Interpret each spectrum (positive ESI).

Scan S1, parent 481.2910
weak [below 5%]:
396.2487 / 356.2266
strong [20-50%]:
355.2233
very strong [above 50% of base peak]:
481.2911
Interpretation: C28H42NaO5+; most likely C28H42O5 as [M+Na]+. No structure assigned. Likely class: Prenol lipids. Confidence 0.84. Retention 485 s.
Possible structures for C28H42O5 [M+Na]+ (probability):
- Chaxine B, CC(C)C(C)C=CC(C)C1CCC2C(=CC(=O)OC3(C)CCC(O)CC3=O)C(=O)CCC21C (0.30)
- CC(C)C(C)C=CC(C)C1CCC2C(=CC(=O)OC3CCC(C)(O)C(=O)C3)C(=O)CCC21C (0.05)
- none of these (0.65)
Assigned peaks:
- 481.2911 C28H42NaO5+ (precursor)
- 355.2233 C21H32NaO3+

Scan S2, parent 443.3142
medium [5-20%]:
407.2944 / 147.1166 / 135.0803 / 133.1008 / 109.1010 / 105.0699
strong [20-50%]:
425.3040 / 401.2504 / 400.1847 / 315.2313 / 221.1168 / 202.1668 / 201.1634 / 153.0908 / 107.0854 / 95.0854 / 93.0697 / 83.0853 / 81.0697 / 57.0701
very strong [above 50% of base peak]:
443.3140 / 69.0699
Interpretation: Best ion formula, uncertain: C28H43O4+. Confidence 0.56. Retention 481 s.
Assigned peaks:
- 443.3140 C28H43O4+ (precursor)
- 425.3040 C28H41O3+
- 407.2944 C28H39O2+
- 315.2313 C21H31O2+
- 221.1168 C13H17O3+
- 201.1634 C15H21+
- 153.0908 C9H13O2+
- 147.1166 C11H15+
- 135.0803 C9H11O+
- 133.1008 C10H13+
- 109.1010 C8H13+
- 107.0854 C8H11+
- 105.0699 C8H9+
- 95.0854 C7H11+
- 93.0697 C7H9+
- 83.0853 C6H11+
- 81.0697 C6H9+
- 69.0699 C5H9+
- 57.0701 C4H9+

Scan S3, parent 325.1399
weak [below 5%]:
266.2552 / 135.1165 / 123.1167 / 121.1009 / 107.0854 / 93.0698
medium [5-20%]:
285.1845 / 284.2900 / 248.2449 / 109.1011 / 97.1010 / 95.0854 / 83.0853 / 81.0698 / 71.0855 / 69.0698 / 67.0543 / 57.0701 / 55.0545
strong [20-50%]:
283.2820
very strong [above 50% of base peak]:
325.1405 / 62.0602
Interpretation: Best ion formula, uncertain: C18H22NaO4+. This ion alone may not settle the call. Retention 481 s.

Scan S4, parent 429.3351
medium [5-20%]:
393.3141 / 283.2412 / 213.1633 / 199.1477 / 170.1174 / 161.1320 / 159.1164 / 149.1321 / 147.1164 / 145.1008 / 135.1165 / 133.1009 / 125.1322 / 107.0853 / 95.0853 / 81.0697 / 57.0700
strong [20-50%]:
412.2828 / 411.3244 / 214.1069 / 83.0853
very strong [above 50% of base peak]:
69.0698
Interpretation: C28H45O3+; most likely C28H44O3 as [M+H]+. No structure assigned. Confidence 0.76. Retention 485 s.
Possible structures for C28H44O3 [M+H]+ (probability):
- Ergosterol peroxide, CC(C)C(C)C=CC(C)C1CCC2C1(C)CCC1C23C=CC2(CC(O)CCC12C)OO3 (0.16)
- 3beta,5alpha-dihydroxyergosta-7,22-dien-6-one, CC(C)C(C)C=CC(C)C1CCC2C3=CC(=O)C4(O)CC(O)CCC4(C)C3CCC21C (0.06)
- none of these (0.78)
Assigned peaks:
- 411.3244 C28H43O2+
- 393.3141 C28H41O+
- 283.2412 C21H31+
- 213.1633 C16H21+
- 199.1477 C15H19+
- 161.1320 C12H17+
- 159.1164 C12H15+
- 149.1321 C11H17+
- 147.1164 C11H15+
- 145.1008 C11H13+
- 135.1165 C10H15+
- 133.1009 C10H13+
- 125.1322 C9H17+
- 107.0853 C8H11+
- 95.0853 C7H11+
- 83.0853 C6H11+
- 81.0697 C6H9+
- 69.0698 C5H9+
- 57.0700 C4H9+

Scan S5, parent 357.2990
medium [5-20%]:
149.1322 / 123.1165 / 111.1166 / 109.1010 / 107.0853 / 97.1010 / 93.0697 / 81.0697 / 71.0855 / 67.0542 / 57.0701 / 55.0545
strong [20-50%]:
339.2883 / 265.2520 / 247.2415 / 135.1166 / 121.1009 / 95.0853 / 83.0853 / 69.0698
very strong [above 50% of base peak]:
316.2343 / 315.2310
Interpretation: Composition C21H41O4+; not identified further. Likely class: Glycerolipids. Confidence 1.00. Retention 480 s.
Assigned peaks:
- 339.2883 C21H39O3+
- 265.2520 C18H33O+
- 247.2415 C18H31+
- 149.1322 C11H17+
- 135.1166 C10H15+
- 123.1165 C9H15+
- 121.1009 C9H13+
- 111.1166 C8H15+
- 109.1010 C8H13+
- 107.0853 C8H11+
- 97.1010 C7H13+
- 95.0853 C7H11+
- 93.0697 C7H9+
- 83.0853 C6H11+
- 81.0697 C6H9+
- 71.0855 C5H11+
- 69.0698 C5H9+
- 67.0542 C5H7+
- 57.0701 C4H9+
- 55.0545 C4H7+

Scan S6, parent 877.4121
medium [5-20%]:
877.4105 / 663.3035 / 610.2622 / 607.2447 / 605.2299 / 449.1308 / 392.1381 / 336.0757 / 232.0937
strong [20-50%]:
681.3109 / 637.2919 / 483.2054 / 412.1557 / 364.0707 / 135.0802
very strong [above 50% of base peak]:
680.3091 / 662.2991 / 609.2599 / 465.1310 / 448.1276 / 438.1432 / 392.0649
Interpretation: Small ions: 135.0802 C9H11O+. Formula: undetermined. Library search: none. Retention 487 s.

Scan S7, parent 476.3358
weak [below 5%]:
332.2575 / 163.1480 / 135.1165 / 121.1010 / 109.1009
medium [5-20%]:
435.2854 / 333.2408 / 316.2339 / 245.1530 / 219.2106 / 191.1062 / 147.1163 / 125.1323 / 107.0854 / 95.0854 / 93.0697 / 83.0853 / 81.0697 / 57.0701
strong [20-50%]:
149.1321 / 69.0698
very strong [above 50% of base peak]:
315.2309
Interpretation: [M+NH4]+ of C28H42O5; a weak lead is Chaxine B, CC(C)C(C)C=CC(C)C1CCC2C(=CC(=O)OC3(C)CCC(O)CC3=O)C(=O)CCC21C or something close to it. Confidence 0.51. Retention 486 s.
Possible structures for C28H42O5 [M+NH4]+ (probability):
- Chaxine B, CC(C)C(C)C=CC(C)C1CCC2C(=CC(=O)OC3(C)CCC(O)CC3=O)C(=O)CCC21C (0.41)
- CC(C)C(C)C=CC(C)C1CCC2C(=CC(=O)OC3CCC(C)(O)C(=O)C3)C(=O)CCC21C (0.06)
- none of these (0.53)
Assigned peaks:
- 333.2408 C21H33O3+
- 332.2575 C21H34NO2+
- 315.2309 C21H31O2+
- 245.1530 C16H21O2+
- 219.2106 C16H27+
- 191.1062 C12H15O2+
- 163.1480 C12H19+
- 149.1321 C11H17+
- 147.1163 C11H15+
- 135.1165 C10H15+
- 125.1323 C9H17+
- 121.1010 C9H13+
- 109.1009 C8H13+
- 107.0854 C8H11+
- 95.0854 C7H11+
- 93.0697 C7H9+
- 83.0853 C6H11+
- 81.0697 C6H9+
- 69.0698 C5H9+
- 57.0701 C4H9+

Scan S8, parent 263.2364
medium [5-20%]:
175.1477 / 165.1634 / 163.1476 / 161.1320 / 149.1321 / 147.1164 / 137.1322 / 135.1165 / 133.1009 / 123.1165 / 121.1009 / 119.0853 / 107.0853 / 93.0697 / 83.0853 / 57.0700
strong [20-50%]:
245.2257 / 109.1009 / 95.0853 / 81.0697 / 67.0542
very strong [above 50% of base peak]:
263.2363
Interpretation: Composition C18H31O+; not identified further. Likely class: Fatty Acyls. Confidence 1.00. Retention 484 s.
Assigned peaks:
- 263.2363 C18H31O+ (precursor)
- 245.2257 C18H29+
- 175.1477 C13H19+
- 165.1634 C12H21+
- 163.1476 C12H19+
- 161.1320 C12H17+
- 149.1321 C11H17+
- 147.1164 C11H15+
- 137.1322 C10H17+
- 135.1165 C10H15+
- 133.1009 C10H13+
- 123.1165 C9H15+
- 121.1009 C9H13+
- 119.0853 C9H11+
- 109.1009 C8H13+
- 107.0853 C8H11+
- 95.0853 C7H11+
- 93.0697 C7H9+
- 83.0853 C6H11+
- 81.0697 C6H9+
- 67.0542 C5H7+
- 57.0700 C4H9+

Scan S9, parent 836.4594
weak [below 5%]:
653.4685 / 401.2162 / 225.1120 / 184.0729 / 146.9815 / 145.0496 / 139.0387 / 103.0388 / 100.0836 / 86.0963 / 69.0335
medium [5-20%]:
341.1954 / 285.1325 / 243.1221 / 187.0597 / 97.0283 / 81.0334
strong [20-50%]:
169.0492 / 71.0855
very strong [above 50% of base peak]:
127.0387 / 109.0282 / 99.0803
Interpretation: Small ions: 169.0492 C8H9O4+, 127.0387 C6H7O3+, 109.0282 C6H5O2+, 99.0803 C6H11O+, 97.0283 C5H5O2+, 81.0334 C5H5O+, 71.0855 C5H11+. Formula: undetermined. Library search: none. Retention 489 s.

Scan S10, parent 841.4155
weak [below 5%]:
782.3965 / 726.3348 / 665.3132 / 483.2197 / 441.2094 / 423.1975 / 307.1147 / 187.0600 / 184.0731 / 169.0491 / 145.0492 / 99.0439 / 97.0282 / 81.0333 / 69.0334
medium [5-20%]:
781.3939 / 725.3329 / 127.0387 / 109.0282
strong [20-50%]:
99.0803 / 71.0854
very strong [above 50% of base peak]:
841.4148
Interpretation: Best ion formula, uncertain: C40H66NaO17+. Confidence 0.64. Retention 488 s.
Assigned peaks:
- 841.4148 C40H66NaO17+ (precursor)
- 781.3939 C38H62NaO15+
- 725.3329 C34H54NaO15+
- 665.3132 C32H50NaO13+
- 483.2197 C22H36NaO10+
- 423.1975 C20H32NaO8+
- 307.1147 C14H20NaO6+
- 187.0600 C8H11O5+
- 184.0731 C9H12O4+•
- 169.0491 C8H9O4+
- 145.0492 C6H9O4+
- 127.0387 C6H7O3+
- 109.0282 C6H5O2+
- 99.0803 C6H11O+
- 99.0439 C5H7O2+
- 97.0282 C5H5O2+
- 81.0333 C5H5O+
- 71.0854 C5H11+
- 69.0334 C4H5O+

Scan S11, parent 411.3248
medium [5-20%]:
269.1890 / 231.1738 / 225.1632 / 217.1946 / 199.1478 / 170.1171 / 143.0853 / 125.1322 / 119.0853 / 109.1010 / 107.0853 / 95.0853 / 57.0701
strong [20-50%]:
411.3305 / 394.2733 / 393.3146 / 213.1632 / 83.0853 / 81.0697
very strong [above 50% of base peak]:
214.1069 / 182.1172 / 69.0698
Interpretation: Composition C28H43O2+; not identified further. This scan alone may not settle the call. Confidence 0.92. Retention 482 s.
Assigned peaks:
- 393.3146 C28H41O+
- 269.1890 C19H25O+
- 231.1738 C16H23O+
- 225.1632 C17H21+
- 217.1946 C16H25+
- 213.1632 C16H21+
- 199.1478 C15H19+
- 143.0853 C11H11+
- 125.1322 C9H17+
- 119.0853 C9H11+
- 109.1010 C8H13+
- 107.0853 C8H11+
- 95.0853 C7H11+
- 83.0853 C6H11+
- 81.0697 C6H9+
- 69.0698 C5H9+
- 57.0701 C4H9+

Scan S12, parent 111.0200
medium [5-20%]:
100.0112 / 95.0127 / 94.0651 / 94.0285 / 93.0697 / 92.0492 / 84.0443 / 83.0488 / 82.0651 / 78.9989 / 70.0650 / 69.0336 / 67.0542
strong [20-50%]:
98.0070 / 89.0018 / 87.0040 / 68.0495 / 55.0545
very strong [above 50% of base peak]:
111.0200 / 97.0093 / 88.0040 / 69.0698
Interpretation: Formula: undetermined. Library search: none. Retention 487 s.

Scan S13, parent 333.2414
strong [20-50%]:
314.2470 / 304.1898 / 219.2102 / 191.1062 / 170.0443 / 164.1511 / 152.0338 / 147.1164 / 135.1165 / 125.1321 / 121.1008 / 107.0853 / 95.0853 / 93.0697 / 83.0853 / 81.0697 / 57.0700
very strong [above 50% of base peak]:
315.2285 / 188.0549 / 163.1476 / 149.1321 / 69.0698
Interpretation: C21H33O3+; most likely C21H32O3 as [M+H]+. No structure assigned. Likely class: Prenol lipids. Confidence 0.79. Retention 483 s.
Possible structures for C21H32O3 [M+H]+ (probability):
- Demethylincisterol A3, CC(C)C(C)C=CC(C)C1CCC2C3=CC(=O)OC3(O)CCC21C (0.33)
- Camphosterol A, CC(C=CC(C)C1CCC2C3=CC(=O)OC3CCC21C)C(C)CO (0.12)
- Fusariumin C, CCC(C)C(C)C=CC(C)C1CCC2=C(C(=O)O)C(=O)CCC21C (0.05)
- Fusosteride A, CC(C)C(C)C=CC(C)C1CCC2=C(CC(=O)O)C(=O)CCC21C (0.05)
- none of these (0.45)
Assigned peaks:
- 219.2102 C16H27+
- 191.1062 C12H15O2+
- 163.1476 C12H19+
- 149.1321 C11H17+
- 147.1164 C11H15+
- 135.1165 C10H15+
- 125.1321 C9H17+
- 121.1008 C9H13+
- 107.0853 C8H11+
- 95.0853 C7H11+
- 93.0697 C7H9+
- 83.0853 C6H11+
- 81.0697 C6H9+
- 69.0698 C5H9+
- 57.0700 C4H9+

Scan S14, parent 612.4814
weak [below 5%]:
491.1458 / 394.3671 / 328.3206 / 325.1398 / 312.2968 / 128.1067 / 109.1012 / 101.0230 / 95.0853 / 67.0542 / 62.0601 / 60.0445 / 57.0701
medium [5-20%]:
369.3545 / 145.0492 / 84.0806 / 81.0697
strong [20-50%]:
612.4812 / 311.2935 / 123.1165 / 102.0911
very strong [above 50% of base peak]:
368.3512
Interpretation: Best ion formula, uncertain: C35H66NO7+. Confidence 0.62. Retention 488 s.
Possible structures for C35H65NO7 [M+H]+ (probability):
- CCCCCCCCCCCCCCCCCC(=O)OCCN1C(C)(C)CC(OC(=O)CCC(=O)OCCO)CC1(C)C (in silico) (0.20)
- none of these (0.80)
Assigned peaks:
- 612.4812 C35H66NO7+ (precursor)
- 394.3671 C25H48NO2+
- 368.3512 C23H46NO2+
- 311.2935 C20H39O2+
- 145.0492 C6H9O4+
- 123.1165 C9H15+
- 102.0911 C5H12NO+
- 95.0853 C7H11+
- 84.0806 C5H10N+
- 81.0697 C6H9+

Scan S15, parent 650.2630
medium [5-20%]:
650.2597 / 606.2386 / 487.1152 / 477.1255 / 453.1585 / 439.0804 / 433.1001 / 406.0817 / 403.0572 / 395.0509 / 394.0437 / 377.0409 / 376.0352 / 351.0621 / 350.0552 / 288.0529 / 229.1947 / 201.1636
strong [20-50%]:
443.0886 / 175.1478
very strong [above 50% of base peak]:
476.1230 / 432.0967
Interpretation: Formula: undetermined. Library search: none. Retention 479 s.

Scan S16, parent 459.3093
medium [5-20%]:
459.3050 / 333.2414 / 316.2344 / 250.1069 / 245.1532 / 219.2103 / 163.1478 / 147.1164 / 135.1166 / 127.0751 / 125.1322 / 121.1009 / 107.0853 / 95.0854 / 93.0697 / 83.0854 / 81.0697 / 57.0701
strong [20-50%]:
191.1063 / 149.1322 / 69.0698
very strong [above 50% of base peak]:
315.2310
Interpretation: [M+H]+ of C28H42O5; a weak lead is Chaxine B, CC(C)C(C)C=CC(C)C1CCC2C(=CC(=O)OC3(C)CCC(O)CC3=O)C(=O)CCC21C or something close to it. Confidence 0.51. Retention 486 s.
Possible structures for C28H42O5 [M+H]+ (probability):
- Chaxine B, CC(C)C(C)C=CC(C)C1CCC2C(=CC(=O)OC3(C)CCC(O)CC3=O)C(=O)CCC21C (0.41)
- CC(C)C(C)C=CC(C)C1CCC2C(=CC(=O)OC3CCC(C)(O)C(=O)C3)C(=O)CCC21C (0.16)
- none of these (0.43)
Assigned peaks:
- 459.3050 C28H43O5+ (precursor)
- 333.2414 C21H33O3+
- 315.2310 C21H31O2+
- 245.1532 C16H21O2+
- 219.2103 C16H27+
- 191.1063 C12H15O2+
- 163.1478 C12H19+
- 149.1322 C11H17+
- 147.1164 C11H15+
- 135.1166 C10H15+
- 127.0751 C7H11O2+
- 125.1322 C9H17+
- 121.1009 C9H13+
- 107.0853 C8H11+
- 95.0854 C7H11+
- 93.0697 C7H9+
- 83.0854 C6H11+
- 81.0697 C6H9+
- 69.0698 C5H9+
- 57.0701 C4H9+

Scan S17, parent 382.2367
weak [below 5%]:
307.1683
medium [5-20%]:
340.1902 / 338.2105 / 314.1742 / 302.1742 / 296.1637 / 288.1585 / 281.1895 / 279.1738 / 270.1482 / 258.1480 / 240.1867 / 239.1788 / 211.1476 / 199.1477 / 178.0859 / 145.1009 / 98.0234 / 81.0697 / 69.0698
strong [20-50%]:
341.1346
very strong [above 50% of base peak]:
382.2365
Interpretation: Composition C24H32NO3+; not identified further. Confidence 1.00. Retention 488 s.
Possible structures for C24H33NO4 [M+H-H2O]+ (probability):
- Altersetin, CC=CC=CC1C=CC2CC(C)CCC2C1(C)C(O)=C1C(=O)NC(C(C)O)C1=O (0.30)
- none of these (0.70)
Assigned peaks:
- 382.2365 C24H32NO3+ (precursor)
- 340.1902 C21H26NO3+
- 338.2105 C22H28NO2+
- 314.1742 C19H24NO3+
- 307.1683 C21H23O2+
- 302.1742 C18H24NO3+
- 296.1637 C19H22NO2+
- 288.1585 C17H22NO3+
- 281.1895 C20H25O+
- 279.1738 C20H23O+
- 270.1482 C17H20NO2+
- 258.1480 C16H20NO2+
- 240.1867 C18H24+•
- 239.1788 C18H23+
- 211.1476 C16H19+
- 199.1477 C15H19+
- 178.0859 C10H12NO2+
- 145.1009 C11H13+
- 98.0234 C4H4NO2+
- 81.0697 C6H9+
- 69.0698 C5H9+

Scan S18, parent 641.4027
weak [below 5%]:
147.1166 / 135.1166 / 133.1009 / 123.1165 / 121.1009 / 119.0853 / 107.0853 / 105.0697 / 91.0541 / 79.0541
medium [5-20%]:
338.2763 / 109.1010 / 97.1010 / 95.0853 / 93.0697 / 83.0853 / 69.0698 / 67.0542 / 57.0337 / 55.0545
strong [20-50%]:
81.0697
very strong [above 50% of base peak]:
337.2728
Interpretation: Best ion formula, uncertain: C36H58NaO8+. This scan alone may not settle the call. Confidence 0.66. Retention 479 s.
Assigned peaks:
- 337.2728 C21H37O3+
- 123.1165 C9H15+
- 121.1009 C9H13+
- 109.1010 C8H13+
- 107.0853 C8H11+
- 97.1010 C7H13+
- 95.0853 C7H11+
- 93.0697 C7H9+
- 83.0853 C6H11+
- 81.0697 C6H9+
- 69.0698 C5H9+
- 67.0542 C5H7+
- 57.0337 C3H5O+
- 55.0545 C4H7+

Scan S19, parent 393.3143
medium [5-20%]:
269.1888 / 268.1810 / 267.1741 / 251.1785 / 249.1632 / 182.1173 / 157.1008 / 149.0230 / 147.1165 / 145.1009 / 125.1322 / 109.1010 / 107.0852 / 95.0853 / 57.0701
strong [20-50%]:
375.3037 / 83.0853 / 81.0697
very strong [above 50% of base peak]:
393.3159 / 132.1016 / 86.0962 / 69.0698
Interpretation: Neutral losses: H2O to 375.3037. Small ions: 157.1008 C12H13+, 147.1165 C11H15+, 145.1009 C11H13+, 132.1016 C6H14NO2+, 125.1322 C9H17+, 109.1010 C8H13+, 107.0852 C8H11+, 95.0853 C7H11+, 86.0962 C5H12N+, 83.0853 C6H11+, 81.0697 C6H9+, 69.0698 C5H9+, 57.0701 C4H9+. Commonly read as 86.0962 (leucine or isoleucine immonium), though other structures fit. Formula: undetermined. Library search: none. Retention 484 s.

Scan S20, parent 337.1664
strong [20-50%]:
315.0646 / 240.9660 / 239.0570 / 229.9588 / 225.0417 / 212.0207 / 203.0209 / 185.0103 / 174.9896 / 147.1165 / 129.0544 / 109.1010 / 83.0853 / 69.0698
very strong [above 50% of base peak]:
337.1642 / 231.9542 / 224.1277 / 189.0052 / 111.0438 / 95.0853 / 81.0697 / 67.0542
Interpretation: Reads as metal adduct ion. Confidence 0.54. Retention 483 s.

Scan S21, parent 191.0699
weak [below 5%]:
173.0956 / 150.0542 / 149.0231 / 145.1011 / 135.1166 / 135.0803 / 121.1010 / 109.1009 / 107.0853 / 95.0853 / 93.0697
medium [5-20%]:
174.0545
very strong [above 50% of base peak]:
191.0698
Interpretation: Likely calcium adduct ion: CaC5H15N2O3+. Confidence 0.57. Retention 485 s.

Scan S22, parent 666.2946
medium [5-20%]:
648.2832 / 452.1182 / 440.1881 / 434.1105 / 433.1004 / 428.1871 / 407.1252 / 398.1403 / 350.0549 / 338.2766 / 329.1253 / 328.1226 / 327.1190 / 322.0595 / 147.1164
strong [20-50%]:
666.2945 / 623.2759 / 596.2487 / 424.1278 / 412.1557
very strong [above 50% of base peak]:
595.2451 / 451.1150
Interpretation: Small ions: 147.1164 C11H15+. Formula: undetermined. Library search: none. Retention 483 s.

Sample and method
Organism: Alternaria
Instrument: Q Exactive
Sample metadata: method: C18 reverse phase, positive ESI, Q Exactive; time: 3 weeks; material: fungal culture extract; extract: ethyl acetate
Study: Chemical and Genetic Fungal Diversity
Tags: LCMS, ALTERNARIA
Repository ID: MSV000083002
